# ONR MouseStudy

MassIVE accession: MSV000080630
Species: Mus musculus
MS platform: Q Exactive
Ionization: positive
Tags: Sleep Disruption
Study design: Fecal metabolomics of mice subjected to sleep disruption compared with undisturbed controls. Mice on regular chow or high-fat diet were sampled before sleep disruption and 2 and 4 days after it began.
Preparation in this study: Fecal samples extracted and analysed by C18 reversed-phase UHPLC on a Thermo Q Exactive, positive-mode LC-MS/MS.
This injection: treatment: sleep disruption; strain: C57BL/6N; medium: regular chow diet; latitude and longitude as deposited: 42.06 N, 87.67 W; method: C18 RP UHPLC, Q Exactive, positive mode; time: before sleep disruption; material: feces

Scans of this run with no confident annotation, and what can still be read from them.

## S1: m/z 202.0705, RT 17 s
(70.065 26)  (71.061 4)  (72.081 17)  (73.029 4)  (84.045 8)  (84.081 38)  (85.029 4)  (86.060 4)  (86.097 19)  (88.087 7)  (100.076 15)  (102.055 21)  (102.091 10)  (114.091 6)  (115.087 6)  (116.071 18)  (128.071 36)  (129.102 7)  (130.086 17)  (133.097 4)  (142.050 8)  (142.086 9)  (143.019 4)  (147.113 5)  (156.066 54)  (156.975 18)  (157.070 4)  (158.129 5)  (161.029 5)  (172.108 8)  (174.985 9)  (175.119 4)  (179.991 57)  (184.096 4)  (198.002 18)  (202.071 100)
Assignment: Composition C8H12NO5+; not identified further.
Annotated peaks: 202.071 C8H12NO5+ precursor; 156.066 C7H10NO3+ loss of CH2O2; 142.050 C6H8NO3+ loss of C2H4O2; 130.086 C6H12NO2+ loss of C2O3; 128.071 C6H10NO2+ loss of C2H2O3; 116.071 C5H10NO2+ loss of C3H2O3; 114.091 C6H12NO+ loss of C2O4; 102.091 C5H12NO+ loss of C3O4; 102.055 C4H8NO2+ loss of C4H4O3; 100.076 C5H10NO+ loss of C3H2O4; 86.097 C5H12N+ loss of C3O5; 86.060 C4H8NO+ loss of C4H4O4; 85.029 C4H5O2+ loss of C4H7NO3; 84.081 C5H10N+ loss of C3H2O5; 84.045 C4H6NO+ loss of C4H6O4; 73.029 C3H5O2+ loss of C5H7NO3; 72.081 C4H10N+ loss of C4H2O5; 70.065 C4H8N+ loss of C4H4O5

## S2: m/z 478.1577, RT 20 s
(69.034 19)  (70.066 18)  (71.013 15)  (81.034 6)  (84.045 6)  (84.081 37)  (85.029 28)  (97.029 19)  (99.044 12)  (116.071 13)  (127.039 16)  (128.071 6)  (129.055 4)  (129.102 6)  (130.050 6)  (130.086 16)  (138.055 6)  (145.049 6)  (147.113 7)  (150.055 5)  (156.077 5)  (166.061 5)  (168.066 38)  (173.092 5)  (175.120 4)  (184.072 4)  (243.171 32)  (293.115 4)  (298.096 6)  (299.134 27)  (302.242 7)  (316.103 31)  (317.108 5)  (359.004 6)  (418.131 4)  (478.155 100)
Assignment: Losses from the precursor: C6H10O5 to 316.103, C6H12O6 to 298.096. Low-mass fragments fit 130.050 C5H8NO3+, 116.071 C5H10NO2+, 85.029 C4H5O2+, 84.081 C5H10N+, 84.045 C4H6NO+, 71.013 C3H3O2+, 70.066 C4H8N+. Often a marker: 84.081 (lysine or pipecolate immonium), 70.066 (proline immonium); isomers are possible.

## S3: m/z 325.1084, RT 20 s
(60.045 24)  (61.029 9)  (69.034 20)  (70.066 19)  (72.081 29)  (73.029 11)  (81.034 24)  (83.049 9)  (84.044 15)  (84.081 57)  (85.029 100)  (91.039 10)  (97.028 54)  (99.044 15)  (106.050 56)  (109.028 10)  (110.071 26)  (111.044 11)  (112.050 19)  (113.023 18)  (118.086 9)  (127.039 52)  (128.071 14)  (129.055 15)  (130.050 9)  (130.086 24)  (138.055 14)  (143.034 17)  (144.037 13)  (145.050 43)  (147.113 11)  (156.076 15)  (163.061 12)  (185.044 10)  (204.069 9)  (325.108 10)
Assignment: Low-mass fragments fit 130.050 C5H8NO3+, 118.086 C5H12NO2+, 113.023 C5H5O3+, 106.050 C3H8NO3+, 91.039 C3H7O3+, 85.029 C4H5O2+, 84.081 C5H10N+, 84.044 C4H6NO+, 73.029 C3H5O2+, 72.081 C4H10N+, 70.066 C4H8N+, 61.029 C2H5O2+, 60.045 C2H6NO+. Often a marker: 84.081 (lysine or pipecolate immonium), 84.044 (glutamate or glutamine fragment), 70.066 (proline immonium); isomers are possible.

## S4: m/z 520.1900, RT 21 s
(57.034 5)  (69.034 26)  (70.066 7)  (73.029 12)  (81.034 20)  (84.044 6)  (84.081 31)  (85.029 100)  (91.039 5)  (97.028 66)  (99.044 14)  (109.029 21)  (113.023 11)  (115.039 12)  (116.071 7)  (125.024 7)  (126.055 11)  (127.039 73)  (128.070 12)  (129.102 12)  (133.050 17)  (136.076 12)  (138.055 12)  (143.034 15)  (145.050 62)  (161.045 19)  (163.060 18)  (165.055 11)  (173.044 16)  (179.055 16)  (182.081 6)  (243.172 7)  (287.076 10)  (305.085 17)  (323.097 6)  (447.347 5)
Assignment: Low-mass fragments fit 116.071 C5H10NO2+, 115.039 C5H7O3+, 113.023 C5H5O3+, 91.039 C3H7O3+, 85.029 C4H5O2+, 84.081 C5H10N+, 84.044 C4H6NO+, 73.029 C3H5O2+, 70.066 C4H8N+, 57.034 C3H5O+. Often a marker: 84.081 (lysine or pipecolate immonium); isomers are possible.

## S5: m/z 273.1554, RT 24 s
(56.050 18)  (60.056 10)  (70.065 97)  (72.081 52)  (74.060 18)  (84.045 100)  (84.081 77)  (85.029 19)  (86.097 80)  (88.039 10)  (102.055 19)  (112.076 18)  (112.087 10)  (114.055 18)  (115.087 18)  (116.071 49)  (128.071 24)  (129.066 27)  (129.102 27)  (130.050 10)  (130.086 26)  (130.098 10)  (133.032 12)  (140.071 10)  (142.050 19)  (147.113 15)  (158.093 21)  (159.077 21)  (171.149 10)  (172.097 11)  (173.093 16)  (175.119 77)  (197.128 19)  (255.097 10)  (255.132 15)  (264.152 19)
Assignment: Ion formula probably C11H21N4O4+.
Annotated peaks: 197.128 C10H17N2O2+ loss of CH4N2O2; 175.119 C6H15N4O2+ loss of C5H6O2; 173.093 C7H13N2O3+ loss of C4H8N2O; 172.097 C8H14NO3+ loss of C3H7N3O; 171.149 C9H19N2O+ loss of C2H2N2O3; 159.077 C6H11N2O3+ loss of C5H10N2O; 158.093 C6H12N3O2+ loss of C5H9NO2; 147.113 C6H15N2O2+ loss of C5H6N2O2; 142.050 C6H8NO3+ loss of C5H13N3O; 140.071 C7H10NO2+ loss of C4H11N3O2; 130.098 C5H12N3O+ loss of C6H9NO3; 130.086 C6H12NO2+ loss of C5H9N3O2; 130.050 C5H8NO3+ loss of C6H13N3O; 129.102 C6H13N2O+ loss of C5H8N2O3; 129.066 C5H9N2O2+ loss of C6H12N2O2; 128.071 C6H10NO2+ loss of C5H11N3O2; 116.071 C5H10NO2+ loss of C6H11N3O2; 115.087 C5H11N2O+ loss of C6H10N2O3; 114.055 C5H8NO2+ loss of C6H13N3O2; 112.087 C5H10N3+ loss of C6H11NO4; 112.076 C6H10NO+ loss of C5H11N3O3; 102.055 C4H8NO2+ loss of C7H13N3O2; 88.039 C3H6NO2+ loss of C8H15N3O2; 86.097 C5H12N+ loss of C6H9N3O4; 85.029 C4H5O2+ loss of C7H16N4O2; 84.081 C5H10N+ loss of C6H11N3O4; 84.045 C4H6NO+ loss of C7H15N3O3; 74.060 C3H8NO+ loss of C8H13N3O3; 72.081 C4H10N+; 70.065 C4H8N+; 56.050 C3H6N+

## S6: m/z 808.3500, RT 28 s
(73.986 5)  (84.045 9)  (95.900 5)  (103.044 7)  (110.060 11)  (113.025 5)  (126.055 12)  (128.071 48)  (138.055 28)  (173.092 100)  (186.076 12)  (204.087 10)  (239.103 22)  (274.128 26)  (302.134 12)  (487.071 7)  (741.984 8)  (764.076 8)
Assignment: [M+H]+ of C32H53N7O17; a weak lead is CC(=O)NC1C(O)OC(CO)C(O)C1OC(C)C(=O)NC(C)C(=O)NC(CCC(=O)NC(CCCC(N)C(=O)O)C(=O)NC(C)C(=O)NC(C)C(=O)O)C(=O)O or something close to it.
Annotated peaks: 173.092 C7H13N2O3+; 138.055 C7H8NO2+; 128.071 C6H10NO2+; 126.055 C6H8NO2+; 110.060 C6H8NO+; 84.045 C4H6NO+; 73.986 CNO3+
Possible structures for C32H53N7O17 [M+H]+ (probability): CC(=O)NC1C(O)OC(CO)C(O)C1OC(C)C(=O)NC(C)C(=O)NC(CCC(=O)NC(CCCC(N)C(=O)O)C(=O)NC(C)C(=O)NC(C)C(=O)O)C(=O)O, p=0.38; CC(=O)NC1C(O)OC(CO)C(O)C1OC(C)C(=O)NC(C)C(=O)NC(C)C(=O)NC(CCC(=O)NC(CCCC(N)C(=O)O)C(=O)NC(C)C(=O)O)C(=O)O (in silico), p=0.03; not listed, p=0.59

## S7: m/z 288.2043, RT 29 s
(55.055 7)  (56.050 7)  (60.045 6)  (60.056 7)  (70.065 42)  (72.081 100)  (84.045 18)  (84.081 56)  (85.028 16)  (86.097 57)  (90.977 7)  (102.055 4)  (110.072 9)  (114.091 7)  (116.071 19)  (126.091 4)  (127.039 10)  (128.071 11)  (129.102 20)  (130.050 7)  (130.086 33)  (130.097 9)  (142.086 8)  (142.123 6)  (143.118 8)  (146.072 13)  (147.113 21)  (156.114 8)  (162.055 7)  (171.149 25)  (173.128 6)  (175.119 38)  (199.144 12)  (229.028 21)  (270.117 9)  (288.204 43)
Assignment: [M+H]+ of C12H25N5O3; a weak lead is isoleucylarginine, CCC(C)C(N)C(=O)NC(CCCN=C(N)N)C(=O)O or something close to it. Class: Carboxylic acids and derivatives.
Annotated peaks: 288.204 C12H26N5O3+ precursor; 199.144 C10H19N2O2+ loss of C2H7N3O; 175.119 C6H15N4O2+ loss of C6H11NO; 173.128 C8H17N2O2+ loss of C4H9N3O; 171.149 C9H19N2O+ loss of C3H7N3O2; 156.114 C7H14N3O+ loss of C5H12N2O2; 147.113 C6H15N2O2+ loss of C6H11N3O; 146.072 C8H8N3+ loss of C4H18N2O3; 143.118 C7H15N2O+ loss of C5H11N3O2; 142.123 C8H16NO+ loss of C4H10N4O2; 142.086 C7H12NO2+ loss of C5H14N4O; 130.097 C5H12N3O+ loss of C7H14N2O2; 130.086 C6H12NO2+ loss of C6H14N4O; 130.050 C5H8NO3+ loss of C7H18N4; 129.102 C6H13N2O+ loss of C6H13N3O2; 128.071 C6H10NO2+ loss of C6H16N4O; 127.039 C6H7O3+ loss of C6H19N5; 126.091 C7H12NO+ loss of C5H14N4O2; 116.071 C5H10NO2+ loss of C7H16N4O; 114.091 C6H12NO+ loss of C6H14N4O2; 110.072 C5H8N3+ loss of C7H18N2O3; 102.055 C4H8NO2+ loss of C8H18N4O; 86.097 C5H12N+; 85.028 C4H5O2+; 84.081 C5H10N+; 84.045 C4H6NO+; 72.081 C4H10N+; 70.065 C4H8N+; 60.045 C2H6NO+; 56.050 C3H6N+; 55.055 C4H7+

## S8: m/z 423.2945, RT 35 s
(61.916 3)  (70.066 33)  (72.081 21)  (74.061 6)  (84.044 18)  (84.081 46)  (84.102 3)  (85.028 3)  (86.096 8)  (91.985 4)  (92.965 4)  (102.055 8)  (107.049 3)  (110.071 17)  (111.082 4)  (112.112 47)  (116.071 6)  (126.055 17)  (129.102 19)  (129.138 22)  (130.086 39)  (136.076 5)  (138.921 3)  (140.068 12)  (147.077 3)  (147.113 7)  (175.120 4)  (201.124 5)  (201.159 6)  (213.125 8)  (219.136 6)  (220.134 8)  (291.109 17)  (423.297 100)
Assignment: Low-mass fragments fit 129.138 C7H17N2+, 116.071 C5H10NO2+, 112.112 C7H14N+, 102.055 C4H8NO2+, 86.096 C5H12N+, 85.028 C4H5O2+, 84.081 C5H10N+, 84.044 C4H6NO+, 74.061 C3H8NO+, 72.081 C4H10N+, 70.066 C4H8N+. Often a marker: 86.096 (leucine or isoleucine immonium), 84.081 (lysine or pipecolate immonium), 84.044 (glutamate or glutamine fragment); isomers are possible.

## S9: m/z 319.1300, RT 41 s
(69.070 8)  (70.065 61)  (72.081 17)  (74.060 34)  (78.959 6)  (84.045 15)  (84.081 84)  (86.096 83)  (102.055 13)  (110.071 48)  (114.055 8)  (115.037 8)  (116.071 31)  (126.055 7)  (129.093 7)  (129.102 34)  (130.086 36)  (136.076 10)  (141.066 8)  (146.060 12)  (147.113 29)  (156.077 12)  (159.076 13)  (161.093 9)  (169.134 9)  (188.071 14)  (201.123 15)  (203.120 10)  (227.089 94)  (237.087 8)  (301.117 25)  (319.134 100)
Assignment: Low-mass fragments fit 116.071 C5H10NO2+, 114.055 C5H8NO2+, 102.055 C4H8NO2+, 86.096 C5H12N+, 84.081 C5H10N+, 84.045 C4H6NO+, 74.060 C3H8NO+, 72.081 C4H10N+, 70.065 C4H8N+, 69.070 C5H9+. Often a marker: 86.096 (leucine or isoleucine immonium), 84.081 (lysine or pipecolate immonium), 84.045 (glutamate or glutamine fragment); isomers are possible.

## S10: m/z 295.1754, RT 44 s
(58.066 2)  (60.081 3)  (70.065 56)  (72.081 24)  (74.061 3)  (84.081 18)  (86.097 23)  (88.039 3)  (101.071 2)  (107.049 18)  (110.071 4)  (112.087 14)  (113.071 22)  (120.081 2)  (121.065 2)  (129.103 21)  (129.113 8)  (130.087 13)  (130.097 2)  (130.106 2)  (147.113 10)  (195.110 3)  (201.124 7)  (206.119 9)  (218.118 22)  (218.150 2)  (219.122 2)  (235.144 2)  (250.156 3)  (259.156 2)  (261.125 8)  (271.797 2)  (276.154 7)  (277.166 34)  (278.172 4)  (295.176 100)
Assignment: Candidate ion formulas, none certain: C14H23N4O3+, score 0.86. The first would be C14H22N4O3 as [M+H]+. Assuming C14H23N4O3+: assigned ions: 277.166 C14H21N4O2+, 259.156 C14H19N4O+, 250.156 C13H20N3O2+, 235.144 C13H19N2O2+, 218.118 C13H16NO2+, 206.119 C12H16NO2+, 201.124 C9H17N2O3+, 147.113 C6H15N2O2+, 130.087 C6H12NO2+, 129.113 C5H13N4+, 129.103 C6H13N2O+, 113.071 C5H9N2O+, 112.087 C5H10N3+, 110.071 C5H8N3+, 107.049 C7H7O+, 88.039 C3H6NO2+, 86.097 C5H12N+, 84.081 C5H10N+, 74.061 C3H8NO+, 72.081 C4H10N+, 70.065 C4H8N+, 60.081 C3H10N+. Losses from the precursor: H2O to 277.166.

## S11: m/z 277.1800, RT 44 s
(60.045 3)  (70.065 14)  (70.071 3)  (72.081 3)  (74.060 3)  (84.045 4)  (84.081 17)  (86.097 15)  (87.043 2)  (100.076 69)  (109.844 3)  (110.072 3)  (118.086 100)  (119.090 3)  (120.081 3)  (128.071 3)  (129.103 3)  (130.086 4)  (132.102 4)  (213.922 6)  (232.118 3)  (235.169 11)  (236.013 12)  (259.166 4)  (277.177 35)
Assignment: Losses from the precursor: C2H2O to 235.169. Low-mass fragments fit 86.097 C5H12N+, 84.081 C5H10N+, 70.065 C4H8N+. Often a marker: 84.081 (lysine or pipecolate immonium); isomers are possible.

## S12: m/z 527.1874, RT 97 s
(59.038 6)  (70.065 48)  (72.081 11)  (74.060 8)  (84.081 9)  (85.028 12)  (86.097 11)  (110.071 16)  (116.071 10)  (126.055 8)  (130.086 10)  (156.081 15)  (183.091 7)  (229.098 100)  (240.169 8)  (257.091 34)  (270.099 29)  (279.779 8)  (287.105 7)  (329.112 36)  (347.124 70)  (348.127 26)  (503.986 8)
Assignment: Candidate ion formulas, none certain: C23H31N2O12+, score 0.13. Losses from the precursor: C6H12O6 to 347.124. Low-mass fragments fit 156.081 C11H10N+, 116.071 C5H10NO2+, 86.097 C5H12N+, 85.028 C4H5O2+, 84.081 C5H10N+, 74.060 C3H8NO+, 72.081 C4H10N+, 70.065 C4H8N+. Often a marker: 70.065 (proline immonium); isomers are possible.

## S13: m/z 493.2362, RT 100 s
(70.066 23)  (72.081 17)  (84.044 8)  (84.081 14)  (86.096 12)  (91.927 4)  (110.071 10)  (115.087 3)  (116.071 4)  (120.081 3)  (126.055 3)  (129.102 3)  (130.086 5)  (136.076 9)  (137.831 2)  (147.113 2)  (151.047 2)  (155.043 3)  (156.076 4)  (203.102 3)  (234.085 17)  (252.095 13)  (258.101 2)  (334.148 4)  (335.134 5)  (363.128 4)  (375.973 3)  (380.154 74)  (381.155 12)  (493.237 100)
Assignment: Ion formula probably C20H34N6NaO7+.
Annotated peaks: 493.237 C20H34N6NaO7+ precursor; 363.128 C14H20N4NaO6+ loss of C6H14N2O; 334.148 C13H21N5NaO4+ loss of C7H13NO3; 156.076 C6H10N3O2+; 155.043 C4H8N2NaO3+; 136.076 C8H10NO+; 130.086 C6H12NO2+; 126.055 C6H8NO2+; 116.071 C5H10NO2+; 115.087 C5H11N2O+; 110.071 C5H8N3+; 86.096 C5H12N+; 84.081 C5H10N+; 84.044 C4H6NO+; 72.081 C4H10N+; 70.066 C4H8N+

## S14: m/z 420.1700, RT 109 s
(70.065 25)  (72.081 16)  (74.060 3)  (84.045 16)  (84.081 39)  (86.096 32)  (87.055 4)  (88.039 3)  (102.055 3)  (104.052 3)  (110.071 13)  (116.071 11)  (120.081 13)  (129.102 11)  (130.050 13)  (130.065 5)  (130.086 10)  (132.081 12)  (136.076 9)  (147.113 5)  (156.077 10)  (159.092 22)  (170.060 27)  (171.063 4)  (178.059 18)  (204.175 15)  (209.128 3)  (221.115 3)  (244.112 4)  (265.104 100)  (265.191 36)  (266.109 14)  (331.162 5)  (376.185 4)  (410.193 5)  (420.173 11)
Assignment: Low-mass fragments fit 132.081 C9H10N+, 130.065 C9H8N+, 130.050 C5H8NO3+, 120.081 C8H10N+, 116.071 C5H10NO2+, 86.096 C5H12N+, 84.081 C5H10N+, 84.045 C4H6NO+, 72.081 C4H10N+, 70.065 C4H8N+. Often a marker: 84.081 (lysine or pipecolate immonium), 84.045 (glutamate or glutamine fragment), 70.065 (proline immonium); isomers are possible.

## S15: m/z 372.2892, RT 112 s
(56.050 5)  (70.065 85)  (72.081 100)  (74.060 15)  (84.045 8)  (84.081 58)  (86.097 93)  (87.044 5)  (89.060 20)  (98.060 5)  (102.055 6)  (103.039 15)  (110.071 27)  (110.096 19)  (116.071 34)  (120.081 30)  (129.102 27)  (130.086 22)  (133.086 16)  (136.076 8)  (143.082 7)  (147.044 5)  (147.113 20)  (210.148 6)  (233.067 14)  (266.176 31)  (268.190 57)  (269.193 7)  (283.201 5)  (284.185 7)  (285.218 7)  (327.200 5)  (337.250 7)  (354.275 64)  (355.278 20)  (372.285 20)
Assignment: Low-mass fragments fit 120.081 C8H10N+, 116.071 C5H10NO2+, 110.096 C7H12N+, 103.039 C4H7O3+, 102.055 C4H8NO2+, 89.060 C4H9O2+, 87.044 C4H7O2+, 86.097 C5H12N+, 84.081 C5H10N+, 84.045 C4H6NO+, 74.060 C3H8NO+, 72.081 C4H10N+, 70.065 C4H8N+, 56.050 C3H6N+. Often a marker: 120.081 (phenylalanine immonium), 89.060 (polyethylene glycol unit), 86.097 (leucine or isoleucine immonium); isomers are possible.
